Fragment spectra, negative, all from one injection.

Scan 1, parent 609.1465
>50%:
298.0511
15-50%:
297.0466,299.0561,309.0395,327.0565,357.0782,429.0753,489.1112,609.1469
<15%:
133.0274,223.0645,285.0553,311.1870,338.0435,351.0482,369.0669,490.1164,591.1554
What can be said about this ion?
Composition C27H29O16-; not identified further. Eluted at 16 s. Collision energy 20.

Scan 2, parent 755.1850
>50%:
293.0371 [C6H13O13-],413.0863 [C21H17O9-],593.1547,755.1829 [precursor]
15-50%:
179.0333,293.0573,309.0446 [C10H13O11-],357.0624 [C18H13O8-],414.0893,429.0876 [C14H21O15-],594.1635
<15%:
221.0432,281.0628,285.0393 [C15H9O6-],295.0576,312.0656 [C17H12O6-•],431.0947,610.1607
What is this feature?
Composition C36H35O18-; not identified further. Likely class: Flavonoids. Eluted at 18 s. Collision energy 20.

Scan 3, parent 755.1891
>50%:
593.1486,755.1877 [precursor]
15-50%:
293.0504 [C10H13O10-],309.0392 [C17H9O6-],594.1533,609.1307
<15%:
179.0348 [C9H7O4-],252.0703,294.0592 [C10H14O10-•],298.0437,311.0498,323.0515,327.0486 [C17H11O7-],341.0737 [C11H17O12-],413.0826,413.1057,429.0900 [C14H21O15-],635.1635 [C29H31O16-]
What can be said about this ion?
[M-H]- of C36H36O18; probably Isoorientin 2''-[p-coumaroyl-(->6)-glucoside], O=C(C=Cc1ccc(O)cc1)OCC1OC(OC2C(c3c(O)cc4oc(-c5ccc(O)c(O)c5)cc(=O)c4c3O)OC(CO)C(O)C2O)C(O)C(O)C1O or a near isomer. This scan alone may not settle the call. Eluted at 15 s. Collision energy 20.
Chance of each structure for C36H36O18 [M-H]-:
- Isoorientin 2''-[p-coumaroyl-(->6)-glucoside], O=C(C=Cc1ccc(O)cc1)OCC1OC(OC2C(c3c(O)cc4oc(-c5ccc(O)c(O)c5)cc(=O)c4c3O)OC(CO)C(O)C2O)C(O)C(O)C1O, p=0.09
- O=C(C=Cc1ccc(O)c(O)c1)OCC1OC(OC2C(c3c(O)cc4oc(-c5ccc(O)cc5)cc(=O)c4c3O)OC(CO)C(O)C2O)C(O)C(O)C1O, p=0.03
- none of these, p=0.88

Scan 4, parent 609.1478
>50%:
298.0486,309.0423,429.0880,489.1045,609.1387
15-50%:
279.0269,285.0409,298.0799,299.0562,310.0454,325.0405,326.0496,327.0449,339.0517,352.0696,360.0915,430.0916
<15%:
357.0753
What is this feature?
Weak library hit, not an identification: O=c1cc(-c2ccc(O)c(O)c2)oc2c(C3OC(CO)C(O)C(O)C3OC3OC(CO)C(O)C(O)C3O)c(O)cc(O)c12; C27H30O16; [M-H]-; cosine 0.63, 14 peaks. Losses from the precursor: C12H20O10 to 285.0409. Eluted at 15 s. Collision energy 20.

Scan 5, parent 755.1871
>50%:
293.0417,593.1545 [C27H29O15-],755.1880 [precursor]
15-50%:
221.0451 [C11H9O5-],251.0518,309.0423,327.0453,413.0923 [C14H21O14-],429.0858 [C14H21O15-],609.1495 [C27H29O16-],635.1639 [C29H31O16-]
<15%:
353.1579 [C18H25O7-],357.0800,414.0945,473.1088 [C23H21O11-],594.1476,609.1108 [C26H25O17-],635.1276 [C28H27O17-]
Which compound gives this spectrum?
Ion formula probably C36H35O18-. Likely class: Flavonoids. Eluted at 14 s. Collision energy 20.

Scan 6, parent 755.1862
>50%:
593.1409 [C34H25O10-],755.1851 [precursor]
15-50%:
293.0474,309.0376,413.0861 [C21H17O9-],429.0753 [C10H21O18-],593.1875,594.1588 [C27H30O15-•],609.1473 [C27H29O16-]
<15%:
113.0193,161.0200,221.0471,327.0625,341.0576 [C7H17O15-],353.0693,414.0901,489.1050 [C23H21O12-],595.1742
What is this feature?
Ion formula probably C36H35O18-. Likely class: Flavonoids. Eluted at 17 s. Collision energy 20.
Chance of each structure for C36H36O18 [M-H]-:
- CC1OC(Oc2cc(O)c3c(=O)c(O)c(-c4ccc(O)cc4)oc3c2)C(O)C(O)C1OC1OC(COC(=O)C=Cc2ccc(O)c(O)c2)C(O)C(O)C1O, p=0.17
- CC1OC(Oc2cc(O)c3c(=O)c(O)c(-c4ccc(O)cc4)oc3c2)C(OC2OC(COC(=O)C=Cc3ccc(O)c(O)c3)C(O)C(O)C2O)C(O)C1O, p=0.07
- CC1OC(Oc2cc(O)c3c(=O)c(O)c(-c4ccc(O)cc4)oc3c2)C(O)C(OC2OC(COC(=O)C=Cc3ccc(O)c(O)c3)C(O)C(O)C2O)C1O, p=0.06
- CC1OC(Oc2c(-c3ccc(O)cc3)oc3cc(O)cc(O)c3c2=O)C(O)C(O)C1OC1OC(COC(=O)C=Cc2ccc(O)c(O)c2)C(O)C(O)C1O, p=0.05
- none of these, p=0.65

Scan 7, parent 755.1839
>50%:
593.1630 [C31H29O12-],755.1855 [precursor]
15-50%:
281.0661 [C13H13O7-],293.0458 [C17H9O5-],309.0432,413.0929 [C14H21O14-],429.0893 [C14H21O15-],431.0809 [C17H19O13-],594.1545
<15%:
149.0542,179.0417,221.0389,339.0478,353.0598,414.0967,473.1215 [C27H21O8-],595.1581 [C34H27O10-],609.1608 [C31H29O13-]
Which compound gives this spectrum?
Tentatively Isoorientin 2''-[p-coumaroyl-(->6)-glucoside], O=C(C=Cc1ccc(O)cc1)OCC1OC(OC2C(c3c(O)cc4oc(-c5ccc(O)c(O)c5)cc(=O)c4c3O)OC(CO)C(O)C2O)C(O)C(O)C1O or a related isomer (C36H36O18, [M-H]-). Likely class: Flavonoids. Eluted at 15 s. Collision energy 20.

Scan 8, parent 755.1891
>50%:
593.1528 [C27H29O15-],755.1868 [precursor]
15-50%:
179.0342 [C9H7O4-],293.0420,309.0389 [C17H9O6-],311.0538 [C17H11O6-],323.0669,341.0644 [C18H13O7-],413.0916 [C14H21O14-],414.0840,429.0802 [C21H17O10-],594.1705 [C31H30O12-•],635.1451
<15%:
293.0592,327.0586 [C10H15O12-],413.0724 [C17H17O12-],473.1169 [C16H25O16-],609.1438
What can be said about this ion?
Tentatively Isoorientin 2''-[p-coumaroyl-(->6)-glucoside], O=C(C=Cc1ccc(O)cc1)OCC1OC(OC2C(c3c(O)cc4oc(-c5ccc(O)c(O)c5)cc(=O)c4c3O)OC(CO)C(O)C2O)C(O)C(O)C1O or a related isomer (C36H36O18, [M-H]-). This scan alone may not settle the call. Eluted at 16 s. Collision energy 20.

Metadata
Listed for the study as a whole: Oryza sativa, blank sample, Lactuca sativa var. capitata, Allium cepa
MS platform: Waters Xevo G2 Q-Tof
Sample: cultivar: Panna; organism: Cucumis melo var. cantalupo; tissue: leaf, stem; growth med: soil (promix and vermiculite)
Project: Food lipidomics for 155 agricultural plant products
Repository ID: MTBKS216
